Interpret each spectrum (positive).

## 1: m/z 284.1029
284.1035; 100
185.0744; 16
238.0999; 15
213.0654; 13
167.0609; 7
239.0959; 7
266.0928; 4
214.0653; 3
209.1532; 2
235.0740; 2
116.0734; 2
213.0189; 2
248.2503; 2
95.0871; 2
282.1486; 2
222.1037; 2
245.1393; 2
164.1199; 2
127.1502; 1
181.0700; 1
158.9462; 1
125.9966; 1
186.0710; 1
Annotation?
Likely formula C15H13N3O3 ([M+H]+, ion C15H14N3O3+). Confidence 0.92. RT 4.3 min.
Ranked candidates for C15H13N3O3 [M+H]+: 2-(9H-pyrido[3,4-b]indole-3-carbonylamino)propanoic acid, CC(NC(=O)c1cc2c(cn1)[nH]c1ccccc12)C(=O)O 0.29; CC(NC(=O)c1nccc2c1[nH]c1ccccc12)C(=O)O (in silico) 0.15; none of these 0.56
Peaks: 167.0609 C11H7N2+ (C4H7NO3 lost); 213.0654 C12H9N2O2+ (C3H5NO lost); 222.1037 C14H12N3+ (CH2O3 lost); 238.0999 C14H12N3O+ (CH2O2 lost); 266.0928 C15H12N3O2+ (H2O lost); 284.1035 C15H14N3O3+ precursor

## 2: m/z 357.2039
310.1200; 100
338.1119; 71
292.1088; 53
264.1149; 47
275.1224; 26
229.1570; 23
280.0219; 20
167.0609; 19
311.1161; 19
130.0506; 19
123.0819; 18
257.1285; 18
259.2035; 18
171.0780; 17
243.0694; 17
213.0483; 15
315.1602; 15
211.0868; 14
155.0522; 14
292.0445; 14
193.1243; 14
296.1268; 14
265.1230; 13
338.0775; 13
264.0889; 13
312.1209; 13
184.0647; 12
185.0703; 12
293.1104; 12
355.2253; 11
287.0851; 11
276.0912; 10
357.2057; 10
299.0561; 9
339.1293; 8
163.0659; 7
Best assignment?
Precursor loses C3H6 to 315.1602. By mass alone: 123.0819 C8H11O+. RT 4.4 min.

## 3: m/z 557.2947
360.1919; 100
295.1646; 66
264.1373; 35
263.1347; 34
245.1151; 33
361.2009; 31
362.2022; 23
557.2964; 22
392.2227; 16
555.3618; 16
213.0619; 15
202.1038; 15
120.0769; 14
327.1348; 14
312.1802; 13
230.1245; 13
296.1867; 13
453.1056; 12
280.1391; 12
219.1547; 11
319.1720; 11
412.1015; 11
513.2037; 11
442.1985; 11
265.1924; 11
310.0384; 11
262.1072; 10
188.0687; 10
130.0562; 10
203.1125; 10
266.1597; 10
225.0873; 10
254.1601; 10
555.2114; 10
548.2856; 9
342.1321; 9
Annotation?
Likely formula C29H40N4O7 ([M+H]+, ion C29H41N4O7+). This scan alone may not settle the call. Confidence 0.75. RT 4.5 min.
Peaks: 120.0769 C3H10N3O2+; 203.1125 C7H15N4O3+; 213.0619 C7H9N4O4+; 225.0873 C10H13N2O4+; 254.1601 C10H24NO6+; 262.1072 C14H16NO4+; 263.1347 C9H19N4O5+; 264.1373 C18H18NO+; 266.1597 C11H24NO6+; 280.1391 C11H22NO7+; 295.1646 C15H23N2O4+; 296.1867 C16H26NO4+; 312.1802 C16H26NO5+; 327.1348 C18H19N2O4+; 392.2227 C25H30NO3+ (C4H11N3O4 lost); 557.2964 C29H41N4O7+ precursor

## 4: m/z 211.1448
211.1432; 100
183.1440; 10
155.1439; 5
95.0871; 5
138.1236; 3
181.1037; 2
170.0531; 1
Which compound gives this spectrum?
Composition C11H19N2O2+; not identified further. This scan alone may not settle the call. RT 4.6 min.

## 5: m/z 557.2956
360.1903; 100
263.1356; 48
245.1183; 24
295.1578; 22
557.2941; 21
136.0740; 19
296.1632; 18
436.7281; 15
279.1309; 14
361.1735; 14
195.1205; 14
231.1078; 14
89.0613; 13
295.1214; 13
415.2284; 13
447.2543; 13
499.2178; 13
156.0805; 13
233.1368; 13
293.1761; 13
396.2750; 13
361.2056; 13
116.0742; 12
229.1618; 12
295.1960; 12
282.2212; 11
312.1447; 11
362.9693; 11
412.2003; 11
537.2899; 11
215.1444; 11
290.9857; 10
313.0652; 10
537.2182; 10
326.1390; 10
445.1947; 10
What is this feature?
Likely formula C29H40N4O7 ([M+H]+, ion C29H41N4O7+). This scan alone may not settle the call. Confidence 0.74. RT 4.6 min.
Peaks: 156.0805 C11H10N+; 215.1444 C15H19O+; 231.1078 C8H15N4O4+; 245.1183 C15H17O3+; 282.2212 C20H28N+; 295.1960 C11H27N4O5+; 312.1447 C15H22NO6+; 326.1390 C19H20NO4+; 360.1903 C19H26N3O4+ (C10H15NO3 lost); 412.2003 C26H26N3O2+ (C3H15NO5 lost); 445.1947 C23H29N2O7+ (C6H12N2 lost); 447.2543 C23H35N4O5+ (C6H6O2 lost); 499.2178 C25H31N4O7+ (C4H10 lost); 557.2941 C29H41N4O7+ precursor

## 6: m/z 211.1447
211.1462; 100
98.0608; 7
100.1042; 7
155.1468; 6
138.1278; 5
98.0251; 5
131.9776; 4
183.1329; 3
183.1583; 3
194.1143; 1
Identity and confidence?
Composition C11H19N2O2+; not identified further. This scan alone may not settle the call. RT 4.7 min.

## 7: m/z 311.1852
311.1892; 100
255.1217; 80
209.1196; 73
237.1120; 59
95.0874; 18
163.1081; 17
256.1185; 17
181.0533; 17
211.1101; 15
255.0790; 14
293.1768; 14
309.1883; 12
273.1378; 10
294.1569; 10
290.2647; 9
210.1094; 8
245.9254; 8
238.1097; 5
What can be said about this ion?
Candidate ion formulas, none certain: C18H23N4O+, score 0.90. If right, neutral C18H22N4O, [M+H]+. Assuming C18H23N4O+: assigned ions: 294.1569 C18H20N3O+, 293.1768 C18H21N4+, 255.1217 C14H15N4O+, 237.1120 C14H13N4+. Precursor loses NH3 to 294.1569, H2O to 293.1768, C4H8 to 255.1217. RT 4.9 min.

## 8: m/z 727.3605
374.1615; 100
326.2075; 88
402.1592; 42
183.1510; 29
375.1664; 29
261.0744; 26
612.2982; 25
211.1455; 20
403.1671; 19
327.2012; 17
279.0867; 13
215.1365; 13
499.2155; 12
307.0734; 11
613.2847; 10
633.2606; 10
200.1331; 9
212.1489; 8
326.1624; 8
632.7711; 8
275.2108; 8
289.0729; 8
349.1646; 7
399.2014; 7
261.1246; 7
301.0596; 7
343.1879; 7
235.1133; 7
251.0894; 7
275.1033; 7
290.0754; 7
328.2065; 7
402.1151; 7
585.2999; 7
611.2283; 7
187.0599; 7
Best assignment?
No confident match or formula. RT 4.9 min.

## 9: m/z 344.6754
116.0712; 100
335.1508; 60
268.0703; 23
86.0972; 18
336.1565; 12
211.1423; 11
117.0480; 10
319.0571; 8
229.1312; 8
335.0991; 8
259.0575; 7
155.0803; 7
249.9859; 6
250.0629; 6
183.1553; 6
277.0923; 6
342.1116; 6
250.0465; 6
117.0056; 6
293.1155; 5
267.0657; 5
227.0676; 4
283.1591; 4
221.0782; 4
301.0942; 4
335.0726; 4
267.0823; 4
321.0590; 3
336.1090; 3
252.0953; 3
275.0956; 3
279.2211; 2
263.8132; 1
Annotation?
By mass alone: 116.0712 C5H10NO2+, 86.0972 C5H12N+. RT 5.0 min.

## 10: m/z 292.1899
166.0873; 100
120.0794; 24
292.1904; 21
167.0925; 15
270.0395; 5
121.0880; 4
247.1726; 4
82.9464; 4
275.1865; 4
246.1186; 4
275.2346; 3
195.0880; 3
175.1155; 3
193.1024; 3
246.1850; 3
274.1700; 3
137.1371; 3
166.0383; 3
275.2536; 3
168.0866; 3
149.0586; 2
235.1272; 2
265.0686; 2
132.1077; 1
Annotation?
[M+H]+ of C17H25NO3; best candidate, uncertain: Phe-C8:0, CCCCCCCC(=O)NC(Cc1ccccc1)C(=O)O. Class: Carboxylic acids and derivatives. Confidence 0.52. RT 5.1 min.
Ranked candidates for C17H25NO3 [M+H]+: Phe-C8:0, CCCCCCCC(=O)NC(Cc1ccccc1)C(=O)O 0.52; none of these 0.48
Peaks: 120.0794 C8H10N+ (C9H16O3 lost); 166.0873 C9H12NO2+ (C8H14O lost); 292.1904 C17H26NO3+ precursor

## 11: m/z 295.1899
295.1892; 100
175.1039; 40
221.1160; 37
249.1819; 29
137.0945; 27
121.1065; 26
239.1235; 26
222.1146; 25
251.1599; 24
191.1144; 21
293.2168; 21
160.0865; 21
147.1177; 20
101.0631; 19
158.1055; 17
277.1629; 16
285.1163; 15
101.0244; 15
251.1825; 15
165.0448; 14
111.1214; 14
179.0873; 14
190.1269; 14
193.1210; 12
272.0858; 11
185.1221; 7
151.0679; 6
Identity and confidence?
Composition C17H27O4+; not identified further. This scan alone may not settle the call. Some main peaks are unassigned, so the spectrum may be mixed. RT 5.1 min.

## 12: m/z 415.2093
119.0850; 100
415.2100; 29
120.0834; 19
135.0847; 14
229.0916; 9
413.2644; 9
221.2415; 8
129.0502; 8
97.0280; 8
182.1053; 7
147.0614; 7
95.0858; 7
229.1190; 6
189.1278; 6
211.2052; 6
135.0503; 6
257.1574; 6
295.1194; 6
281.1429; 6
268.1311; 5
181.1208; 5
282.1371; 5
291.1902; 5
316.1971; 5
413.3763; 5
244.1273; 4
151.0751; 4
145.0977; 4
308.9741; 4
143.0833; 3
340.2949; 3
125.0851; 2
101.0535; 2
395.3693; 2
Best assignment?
Best ion formula, uncertain: C22H32NaO6+. This scan alone may not settle the call. Confidence 0.77. RT 5.2 min.
Peaks: 95.0858 C7H11+; 97.0280 C5H5O2+; 119.0850 C9H11+; 129.0502 C4H10NaO3+; 151.0751 C9H11O2+; 189.1278 C13H17O+; 211.2052 C14H27O+; 229.1190 C13H18NaO2+ (C9H14O4 lost); 291.1902 C16H28NaO3+ (C6H4O3 lost); 295.1194 C15H19O6+ (C7H13Na lost); 415.2100 C22H32NaO6+ precursor

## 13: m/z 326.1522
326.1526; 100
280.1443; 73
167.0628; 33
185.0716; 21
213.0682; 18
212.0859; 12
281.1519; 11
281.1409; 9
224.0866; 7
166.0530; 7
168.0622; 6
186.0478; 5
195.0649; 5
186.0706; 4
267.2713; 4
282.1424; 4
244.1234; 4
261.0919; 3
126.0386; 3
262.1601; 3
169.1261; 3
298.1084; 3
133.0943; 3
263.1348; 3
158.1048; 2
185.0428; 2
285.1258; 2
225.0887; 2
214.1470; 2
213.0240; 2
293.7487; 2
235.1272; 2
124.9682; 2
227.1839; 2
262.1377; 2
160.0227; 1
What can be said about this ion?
Likely formula C18H19N3O3 ([M+H]+, ion C18H20N3O3+). This scan alone may not settle the call. Confidence 0.77. RT 5.3 min.
Peaks: 185.0716 C11H9N2O+ (C7H11NO2 lost); 213.0682 C17H9+ (CH11N3O3 lost); 280.1443 C17H18N3O+ (CH2O2 lost); 326.1526 C18H20N3O3+ precursor

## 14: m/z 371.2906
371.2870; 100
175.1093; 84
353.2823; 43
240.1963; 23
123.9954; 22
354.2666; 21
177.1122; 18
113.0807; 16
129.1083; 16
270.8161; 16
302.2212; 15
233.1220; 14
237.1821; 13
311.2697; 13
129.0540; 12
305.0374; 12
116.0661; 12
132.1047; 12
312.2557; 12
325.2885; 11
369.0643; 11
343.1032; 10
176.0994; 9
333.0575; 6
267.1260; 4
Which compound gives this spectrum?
Best ion formula, uncertain: C20H39N2O4+. This scan alone may not settle the call. Confidence 0.81. RT 5.4 min.
Peaks: 129.0540 C6H9O3+; 175.1093 C7H15N2O3+ (C13H24O lost); 240.1963 C14H26NO2+ (C6H13NO2 lost); 311.2697 C18H35N2O2+ (C2H4O2 lost); 312.2557 C18H34NO3+ (C2H5NO lost); 353.2823 C20H37N2O3+ (H2O lost); 354.2666 C20H36NO4+ (NH3 lost); 371.2870 C20H39N2O4+ precursor

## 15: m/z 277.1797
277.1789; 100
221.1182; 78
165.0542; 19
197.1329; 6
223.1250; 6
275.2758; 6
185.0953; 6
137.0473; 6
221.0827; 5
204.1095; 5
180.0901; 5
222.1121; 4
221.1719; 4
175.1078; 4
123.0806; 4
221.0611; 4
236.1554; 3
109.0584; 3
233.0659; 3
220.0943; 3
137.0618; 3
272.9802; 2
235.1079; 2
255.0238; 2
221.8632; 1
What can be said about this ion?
Best ion formula, uncertain: C17H25O3+. Confidence 0.61. RT 5.7 min.
Peaks: 123.0806 C8H11O+ (C9H14O2 lost); 165.0542 C9H9O3+ (C8H16 lost); 197.1329 C15H17+ (C2H8O3 lost); 221.1182 C13H17O3+ (C4H8 lost); 277.1789 C17H25O3+ precursor

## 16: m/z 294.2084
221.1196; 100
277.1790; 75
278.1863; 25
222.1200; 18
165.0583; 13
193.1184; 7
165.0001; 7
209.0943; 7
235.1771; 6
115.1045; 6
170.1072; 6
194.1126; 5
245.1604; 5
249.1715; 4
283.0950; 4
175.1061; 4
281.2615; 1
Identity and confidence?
Composition C17H28NO3+; not identified further. This scan alone may not settle the call. Some main peaks are unassigned, so the spectrum may be mixed. RT 5.7 min.

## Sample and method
Organism: Staphylococcus epidermidis
MS platform: maXis
Preparation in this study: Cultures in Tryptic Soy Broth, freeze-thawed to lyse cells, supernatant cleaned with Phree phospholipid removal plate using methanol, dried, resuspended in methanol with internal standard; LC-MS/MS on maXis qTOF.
Study design: Staphylococcus strains isolated from healthy human skin were cultured and their extracts analysed by LC-MS/MS. The data were used to find non-ribosomal peptides (e.g. lugdunin) by matching spectra to genomes. Some extracts were cleaned with a phospholipid removal kit and others were not.
Setting: healthy human skin isolate
Material: bacterial culture supernatant extract
Medium: Tryptic Soy Broth
Extract: methanol
Title: Staphylococcus healthy skin isolates
Accession: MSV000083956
